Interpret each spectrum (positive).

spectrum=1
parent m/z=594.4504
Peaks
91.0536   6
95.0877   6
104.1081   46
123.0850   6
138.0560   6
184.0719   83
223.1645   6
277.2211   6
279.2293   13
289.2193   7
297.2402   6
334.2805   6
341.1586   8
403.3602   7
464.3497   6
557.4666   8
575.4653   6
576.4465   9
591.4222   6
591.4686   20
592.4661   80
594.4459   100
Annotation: Composition C31H65NO7P+; not identified further. This scan alone may not settle the call. It comes off at 10.9 min.

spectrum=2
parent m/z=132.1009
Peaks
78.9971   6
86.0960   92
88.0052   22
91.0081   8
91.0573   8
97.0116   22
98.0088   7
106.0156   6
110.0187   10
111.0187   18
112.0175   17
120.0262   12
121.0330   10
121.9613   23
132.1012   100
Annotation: Composition C6H14NO2+; not identified further. This scan alone may not settle the call. It comes off at 10.8 min.

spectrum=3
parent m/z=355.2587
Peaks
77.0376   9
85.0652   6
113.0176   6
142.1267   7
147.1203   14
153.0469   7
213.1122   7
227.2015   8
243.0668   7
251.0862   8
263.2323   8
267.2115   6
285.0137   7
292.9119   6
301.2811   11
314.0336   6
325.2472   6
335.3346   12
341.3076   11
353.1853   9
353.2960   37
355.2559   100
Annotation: Losses from the precursor: CH2O to 325.2472. Low-mass fragments fit 85.0652 C5H9O+, 77.0376 C6H5+. It comes off at 10.5 min.

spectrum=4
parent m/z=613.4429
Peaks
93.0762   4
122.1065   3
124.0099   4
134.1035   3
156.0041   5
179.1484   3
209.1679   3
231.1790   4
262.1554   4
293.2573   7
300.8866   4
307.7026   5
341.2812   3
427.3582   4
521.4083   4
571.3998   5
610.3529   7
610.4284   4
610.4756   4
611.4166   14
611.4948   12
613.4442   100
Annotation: Best ion formula, uncertain: C38H61O6+. This scan alone may not settle the call. It comes off at 10.7 min.

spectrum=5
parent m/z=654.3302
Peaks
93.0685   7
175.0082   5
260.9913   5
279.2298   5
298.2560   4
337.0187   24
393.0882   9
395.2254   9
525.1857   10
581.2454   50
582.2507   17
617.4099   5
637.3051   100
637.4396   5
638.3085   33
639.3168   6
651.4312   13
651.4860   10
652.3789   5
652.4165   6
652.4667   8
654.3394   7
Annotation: Best ion formula, uncertain: C33H54NO8P2+. This spectrum alone may not be enough to confirm it. It comes off at 10.3 min.

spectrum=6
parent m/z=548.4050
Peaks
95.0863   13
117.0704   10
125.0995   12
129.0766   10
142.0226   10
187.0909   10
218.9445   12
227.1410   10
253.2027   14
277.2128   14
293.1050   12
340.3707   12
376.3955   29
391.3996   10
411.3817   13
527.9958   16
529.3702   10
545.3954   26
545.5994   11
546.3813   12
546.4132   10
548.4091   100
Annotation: Best ion formula, uncertain: C29H59NO6P+. This scan alone may not settle the call. It comes off at 10.7 min.

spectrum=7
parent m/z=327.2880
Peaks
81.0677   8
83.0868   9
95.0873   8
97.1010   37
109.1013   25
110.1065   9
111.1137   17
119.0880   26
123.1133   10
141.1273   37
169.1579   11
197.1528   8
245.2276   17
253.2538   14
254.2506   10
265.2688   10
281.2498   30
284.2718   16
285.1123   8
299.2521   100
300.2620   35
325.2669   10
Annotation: Best ion formula, uncertain: C20H39O3+. Much of the strong signal is not assigned to this ion. It comes off at 10.6 min.

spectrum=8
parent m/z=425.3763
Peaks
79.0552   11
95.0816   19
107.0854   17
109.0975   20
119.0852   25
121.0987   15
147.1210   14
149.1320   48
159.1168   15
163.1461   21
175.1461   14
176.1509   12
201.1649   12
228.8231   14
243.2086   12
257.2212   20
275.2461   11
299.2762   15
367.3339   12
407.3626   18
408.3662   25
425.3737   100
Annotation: Composition C30H49O+; not identified further. It comes off at 10.9 min.

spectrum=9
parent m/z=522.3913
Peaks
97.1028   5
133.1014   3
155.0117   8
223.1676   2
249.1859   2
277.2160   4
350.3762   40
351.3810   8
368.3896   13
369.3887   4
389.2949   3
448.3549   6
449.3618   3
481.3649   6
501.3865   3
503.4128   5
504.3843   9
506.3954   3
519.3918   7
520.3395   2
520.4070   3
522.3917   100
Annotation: Likely the lipid LPE O-22:1 (C27H56NO6P, [M+H]+). It comes off at 10.5 min.

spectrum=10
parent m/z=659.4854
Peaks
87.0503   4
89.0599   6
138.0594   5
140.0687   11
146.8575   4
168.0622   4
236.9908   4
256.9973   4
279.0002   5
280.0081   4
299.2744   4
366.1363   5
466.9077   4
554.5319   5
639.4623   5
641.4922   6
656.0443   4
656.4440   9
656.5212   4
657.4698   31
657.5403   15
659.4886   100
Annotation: Best ion formula, uncertain: C40H67O7+. This scan alone may not settle the call. It comes off at 10.6 min.

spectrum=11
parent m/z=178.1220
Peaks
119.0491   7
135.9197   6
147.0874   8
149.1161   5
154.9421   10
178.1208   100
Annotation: Best ion formula, uncertain: C11H16NO+. It comes off at 10.9 min.

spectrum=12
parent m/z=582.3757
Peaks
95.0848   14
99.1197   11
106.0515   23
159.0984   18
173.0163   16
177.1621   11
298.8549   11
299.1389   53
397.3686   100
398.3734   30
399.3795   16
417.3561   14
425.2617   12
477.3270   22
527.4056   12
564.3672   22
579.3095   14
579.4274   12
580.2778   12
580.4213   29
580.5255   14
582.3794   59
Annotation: Low-mass fragments fit 95.0848 C7H11+. It comes off at 10.8 min.

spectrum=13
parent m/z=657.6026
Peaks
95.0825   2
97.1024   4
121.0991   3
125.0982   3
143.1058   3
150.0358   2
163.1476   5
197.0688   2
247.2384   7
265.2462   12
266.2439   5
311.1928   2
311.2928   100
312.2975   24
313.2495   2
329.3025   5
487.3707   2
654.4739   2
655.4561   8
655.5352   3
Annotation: Best ion formula, uncertain: C40H81O6+. Another ion of the same compound would help confirm this. Confidence 0.83. It comes off at 10.4 min.
Fragment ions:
163.1476 C12H19+
311.2928 C20H39O2+
329.3025 C20H41O3+

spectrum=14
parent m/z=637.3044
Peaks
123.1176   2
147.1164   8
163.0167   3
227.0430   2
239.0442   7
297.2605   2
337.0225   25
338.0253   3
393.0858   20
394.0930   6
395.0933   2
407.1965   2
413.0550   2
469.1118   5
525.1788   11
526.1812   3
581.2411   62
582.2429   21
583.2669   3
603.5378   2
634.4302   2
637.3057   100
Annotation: Best ion formula, uncertain: C33H51O8P2+. Confidence 0.58. It comes off at 10.2 min.
Fragment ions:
147.1164 C11H15+
393.0858 C15H23O8P2+
469.1118 C21H27O8P2+
525.1788 C25H35O8P2+
581.2411 C29H43O8P2+ (C4H8 lost)
583.2669 C33H45O5P2+ (3 H2O lost)
637.3057 precursor
Chance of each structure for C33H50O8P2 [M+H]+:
0.47 CC(C)(C)c1ccc(OP2(=O)OCC3(CO2)COP(=O)(Oc2ccc(C(C)(C)C)cc2C(C)(C)C)OC3)c(C(C)(C)C)c1
0.53 none of these

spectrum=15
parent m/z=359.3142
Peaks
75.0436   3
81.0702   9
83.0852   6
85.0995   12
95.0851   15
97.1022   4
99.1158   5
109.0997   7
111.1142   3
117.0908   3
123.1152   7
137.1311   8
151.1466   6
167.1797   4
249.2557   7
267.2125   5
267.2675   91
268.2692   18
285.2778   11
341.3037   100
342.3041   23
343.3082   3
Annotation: Likely the lipid MG 18:0 (C21H42O4, [M+H]+). Confidence 0.76. It comes off at 10.5 min.
Fragment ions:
81.0702 C6H9+
83.0852 C6H11+
95.0851 C7H11+
99.1158 C7H15+
109.0997 C8H13+
123.1152 C9H15+
137.1311 C10H17+
151.1466 C11H19+
249.2557 C18H33+
267.2675 C18H35O+ (C3H8O3 lost)
285.2778 C18H37O2+ (C3H6O2 lost)
341.3037 C21H41O3+ (H2O lost)

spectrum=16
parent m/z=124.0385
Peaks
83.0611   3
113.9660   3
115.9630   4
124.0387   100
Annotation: Best ion formula, uncertain: C6H6NO2+. This scan alone may not settle the call. It comes off at 10.7 min.

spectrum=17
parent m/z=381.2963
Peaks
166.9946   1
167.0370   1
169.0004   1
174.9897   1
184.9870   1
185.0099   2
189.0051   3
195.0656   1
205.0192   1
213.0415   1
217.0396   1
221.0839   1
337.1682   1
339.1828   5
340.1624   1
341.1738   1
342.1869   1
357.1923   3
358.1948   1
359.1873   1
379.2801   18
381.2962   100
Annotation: Best ion formula, uncertain: C21H42NaO4+. This scan alone may not settle the call. It comes off at 10.5 min.

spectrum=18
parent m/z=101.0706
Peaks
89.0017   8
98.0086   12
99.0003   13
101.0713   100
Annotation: Best ion formula, uncertain: C4H9N2O+. This scan alone may not settle the call. It comes off at 10.8 min.

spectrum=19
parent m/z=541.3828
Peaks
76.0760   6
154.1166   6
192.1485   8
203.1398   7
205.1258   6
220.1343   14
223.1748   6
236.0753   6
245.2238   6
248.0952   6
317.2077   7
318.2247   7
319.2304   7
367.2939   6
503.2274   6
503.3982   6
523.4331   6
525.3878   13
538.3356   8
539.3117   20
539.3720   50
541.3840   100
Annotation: Best ion formula, uncertain: C34H53O5+. This scan alone may not settle the call. It comes off at 10.8 min.

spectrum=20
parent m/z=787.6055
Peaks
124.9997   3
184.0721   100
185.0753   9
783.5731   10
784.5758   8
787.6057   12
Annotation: Best ion formula, uncertain: C44H85NO8P+. The selected precursor is its M+1 isotope peak. Confidence 0.67. It comes off at 10.3 min.

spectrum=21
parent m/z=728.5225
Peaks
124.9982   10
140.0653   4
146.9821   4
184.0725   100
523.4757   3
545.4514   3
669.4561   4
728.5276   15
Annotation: Ion C40H75NO8P+, likely [M+H]+ of C40H74NO8P; structure open. Likely class: Glycerophospholipids. Confidence 0.89. It comes off at 10.6 min.
Fragment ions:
124.9982 C2H6O4P+
184.0725 C5H15NO4P+

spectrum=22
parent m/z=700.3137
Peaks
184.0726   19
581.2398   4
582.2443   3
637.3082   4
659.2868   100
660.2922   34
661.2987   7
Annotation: Ranked ion formulas (unconfirmed): C33H50NO15+ 0.17. It comes off at 10.2 min.

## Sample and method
Organism or sample type: Mus musculus
Acquired on: maXis
Strain: C57Bl/6
Time: 6 months
Health: NASH, obesity
Method: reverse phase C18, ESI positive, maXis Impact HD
Material: feces
Antibiotics: none
Treatment: high-fat diet
Extract: ethanol-water (9:1)
Genotype: wild type
Title: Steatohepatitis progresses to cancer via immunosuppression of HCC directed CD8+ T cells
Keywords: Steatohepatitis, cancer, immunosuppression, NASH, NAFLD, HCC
